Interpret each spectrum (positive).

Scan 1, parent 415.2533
369.277;8
177.112;11 <C8H17O4+ (*CCOCCOCCOCCO)>
169.101;11 <C13H13+>
147.117;10 <C11H15+>
135.080;18 <C9H11O+>
133.086;58 <C6H13O3+ (*CCOCCOCCO)>
129.070;5 <C10H9+>
119.086;9 <C9H11+>
115.032;4
113.000;14
95.086;4 <C7H11+>
91.054;16 <C7H7+>
89.060;100 <C4H9O2+ (*CCOCCO)>
87.044;10 <C4H7O2+>
86.032;5
85.028;20 <C4H5O2+>
73.029;23 <C3H5O2+>
71.049;4 <C4H7O+>
Result: Likely Nonaethylene glycol, OCCOCCOCCOCCOCCOCCOCCOCCOCCO (C18H38O10, [M+H]+). Observed at 4.6 min.
Possible structures for C18H38O10 [M+H]+ (probability): 76% Nonaethylene glycol, OCCOCCOCCOCCOCCOCCOCCOCCOCCO | 24% something else

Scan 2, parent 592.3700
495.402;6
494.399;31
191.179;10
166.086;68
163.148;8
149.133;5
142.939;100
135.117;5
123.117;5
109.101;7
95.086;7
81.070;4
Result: Ion formula C29H54NO11+; adduct and structure open. This scan alone may not settle the call. Much of the strong signal is not assigned to this ion. Observed at 4.6 min.

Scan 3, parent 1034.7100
469.368;13 <C31H49O3+>
451.357;100 <C31H47O2+>
259.169;10 <C17H23O2+>
205.195;15 <C15H25+>
191.179;63 <C14H23+>
177.164;10 <C13H21+>
177.091;14 <C11H13O2+>
163.148;93 <C12H19+>
163.075;26 <C10H11O2+>
149.133;46 <C11H17+>
149.060;13 <C9H9O2+>
137.060;10 <C8H9O2+>
135.117;10 <C10H15+>
123.117;16 <C9H15+>
123.044;53 <C7H7O2+>
109.101;26 <C8H13+>
95.086;22 <C7H11+>
81.070;10 <C6H9+>
Result: Ion formula probably C58H100NO14+. Observed at 4.6 min.

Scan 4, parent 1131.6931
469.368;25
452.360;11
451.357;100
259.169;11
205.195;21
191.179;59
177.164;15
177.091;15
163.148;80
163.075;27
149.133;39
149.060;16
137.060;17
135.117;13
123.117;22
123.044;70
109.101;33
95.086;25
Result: By mass alone: 163.148 C12H19+, 149.133 C11H17+, 135.117 C10H15+, 123.117 C9H15+, 123.044 C7H7O2+, 109.101 C8H13+, 95.086 C7H11+. Formula: undetermined. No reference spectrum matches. Observed at 4.6 min.

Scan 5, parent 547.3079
449.341;14 <C31H45O2+>
427.229;18 <C26H35O3S+>
419.925;9
203.992;27
201.995;9
191.179;100 <C14H23+>
189.091;13 <C12H13O2+>
163.148;45 <C12H19+>
163.076;16 <C10H11O2+>
161.060;30 <C10H9O2+>
149.133;26 <C11H17+>
135.117;14 <C10H15+>
123.044;24 <C7H7O2+>
121.101;14 <C9H13+>
109.101;21 <C8H13+>
107.086;10 <C8H11+>
95.086;25 <C7H11+>
81.070;12 <C6H9+>
Result: Likely formula C31H46O6S ([M+H]+, ion C31H47O6S+). Class: Prenol lipids. Observed at 4.7 min.
Possible structures for C31H46O6S [M+H]+ (probability): 8% CC(=CCc1cc(O)ccc1O)CCCC(=COS(=O)(=O)O)CCC1C(C)=CCC2C(C)(C)CCCC12C | 3% C=C1CCC2C(C)(C)CCCC2(C)C1CC(OS(=O)(=O)O)=C(C)CCCC(C)=CCc1cc(O)ccc1O | 89% something else

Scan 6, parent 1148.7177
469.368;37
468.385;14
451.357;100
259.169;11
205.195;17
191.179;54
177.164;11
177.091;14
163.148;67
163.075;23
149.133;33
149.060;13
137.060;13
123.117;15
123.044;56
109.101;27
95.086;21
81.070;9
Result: By mass alone: 163.148 C12H19+, 149.133 C11H17+, 123.117 C9H15+, 123.044 C7H7O2+, 109.101 C8H13+, 95.086 C7H11+, 81.070 C6H9+. Formula: undetermined. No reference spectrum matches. Observed at 4.7 min.

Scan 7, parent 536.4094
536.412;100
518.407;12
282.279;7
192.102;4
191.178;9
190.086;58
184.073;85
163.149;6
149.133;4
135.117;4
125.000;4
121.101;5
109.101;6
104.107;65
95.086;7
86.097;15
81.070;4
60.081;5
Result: By mass alone: 163.149 C12H19+, 121.101 C9H13+, 109.101 C8H13+, 104.107 C5H14NO+, 95.086 C7H11+, 86.097 C5H12N+, 60.081 C3H10N+. Often a marker: 104.107 (choline); isomers are possible. Formula: undetermined. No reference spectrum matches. Observed at 4.7 min.

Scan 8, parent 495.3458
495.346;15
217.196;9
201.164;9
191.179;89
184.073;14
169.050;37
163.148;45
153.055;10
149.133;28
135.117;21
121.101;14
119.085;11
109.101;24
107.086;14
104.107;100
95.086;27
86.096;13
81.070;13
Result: By mass alone: 163.148 C12H19+, 153.055 C8H9O3+, 149.133 C11H17+, 135.117 C10H15+, 121.101 C9H13+, 119.085 C9H11+, 109.101 C8H13+, 107.086 C8H11+, 104.107 C5H14NO+, 95.086 C7H11+, 86.096 C5H12N+, 81.070 C6H9+. Often a marker: 104.107 (choline); isomers are possible. Formula: undetermined. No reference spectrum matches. Observed at 4.7 min.

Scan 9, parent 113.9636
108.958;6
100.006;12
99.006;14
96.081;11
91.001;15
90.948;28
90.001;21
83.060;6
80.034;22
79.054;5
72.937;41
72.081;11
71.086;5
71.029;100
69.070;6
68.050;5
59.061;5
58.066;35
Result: Formula: undetermined. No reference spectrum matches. Observed at 4.7 min.

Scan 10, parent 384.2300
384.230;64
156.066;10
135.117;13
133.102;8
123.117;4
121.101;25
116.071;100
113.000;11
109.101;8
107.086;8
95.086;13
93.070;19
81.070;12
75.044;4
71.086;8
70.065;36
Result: By mass alone: 156.066 C7H10NO3+, 135.117 C10H15+, 133.102 C10H13+, 121.101 C9H13+, 116.071 C5H10NO2+, 109.101 C8H13+, 107.086 C8H11+, 95.086 C7H11+, 93.070 C7H9+, 81.070 C6H9+, 71.086 C5H11+, 70.065 C4H8N+. Often a marker: 70.065 (proline immonium); isomers are possible. Tentative formulas, best first: C19H34N3O3S+, score 0.14. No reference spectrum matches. Observed at 4.7 min.

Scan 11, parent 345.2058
345.205;33 <C21H29O4+ precursor>
327.198;35
277.180;24 <C17H25O3+>
263.163;29 <C16H23O3+>
245.154;55 <C16H21O2+>
199.148;28 <C15H19+>
185.132;18 <C14H17+>
177.112;16
175.076;20 <C11H11O2+>
161.060;28 <C10H9O2+>
145.102;17 <C11H13+>
133.086;62
131.086;15 <C10H11+>
119.086;17 <C9H11+>
105.070;20 <C8H9+>
89.060;100
81.034;74 <C5H5O+>
71.086;29 <C5H11+>
Result: Likely formula C21H28O4 ([M+H]+, ion C21H29O4+). Observed at 4.7 min.
Possible structures for C21H28O4 [M+H]+ (probability): 25% CC(=CCCC(C)CC(=O)O)CCCc1coc(Cc2ccoc2)c1 | 5% CC(=CCCc1cocc1Cc1ccoc1)CCCC(C)CC(=O)O | 70% something else

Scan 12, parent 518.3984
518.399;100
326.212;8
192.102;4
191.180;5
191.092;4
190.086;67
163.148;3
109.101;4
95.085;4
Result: Tentative formulas, best first: C35H52NO2+, score 0.76. Under C35H52NO2+: main product ions: 326.212 C21H28NO2+, 192.102 C11H14NO2+, 191.180 C14H23+, 190.086 C11H12NO2+, 163.148 C12H19+, 109.101 C8H13+, 95.085 C7H11+. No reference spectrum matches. Observed at 4.7 min.

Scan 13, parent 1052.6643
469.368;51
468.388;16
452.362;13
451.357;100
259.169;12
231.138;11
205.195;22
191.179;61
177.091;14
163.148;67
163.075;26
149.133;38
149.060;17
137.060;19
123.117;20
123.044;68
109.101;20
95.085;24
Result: By mass alone: 163.148 C12H19+, 149.133 C11H17+, 123.117 C9H15+, 109.101 C8H13+, 95.085 C7H11+. Formula: undetermined. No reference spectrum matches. Observed at 4.7 min.

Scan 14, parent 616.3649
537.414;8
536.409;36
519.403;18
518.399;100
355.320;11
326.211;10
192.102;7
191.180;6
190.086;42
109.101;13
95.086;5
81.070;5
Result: Precursor loses SO3 to 536.409. By mass alone: 109.101 C8H13+, 95.086 C7H11+. Formula: undetermined. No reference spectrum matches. Observed at 4.8 min.

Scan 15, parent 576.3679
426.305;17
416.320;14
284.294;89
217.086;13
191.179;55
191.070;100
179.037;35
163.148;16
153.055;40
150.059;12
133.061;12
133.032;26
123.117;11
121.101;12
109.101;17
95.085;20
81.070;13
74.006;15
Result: By mass alone: 163.148 C12H19+, 153.055 C8H9O3+, 123.117 C9H15+, 121.101 C9H13+, 109.101 C8H13+, 95.085 C7H11+, 81.070 C6H9+. Formula: undetermined. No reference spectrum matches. Observed at 4.8 min.

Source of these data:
Source given for the study: environmental samples
Instrument: Q Exactive
Study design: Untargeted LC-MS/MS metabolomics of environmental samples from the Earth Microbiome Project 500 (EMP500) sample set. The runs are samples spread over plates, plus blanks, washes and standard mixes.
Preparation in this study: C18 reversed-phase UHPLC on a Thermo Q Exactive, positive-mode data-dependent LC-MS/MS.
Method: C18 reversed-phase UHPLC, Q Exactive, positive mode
Dataset: EMP 500 Metabolomics
Keywords: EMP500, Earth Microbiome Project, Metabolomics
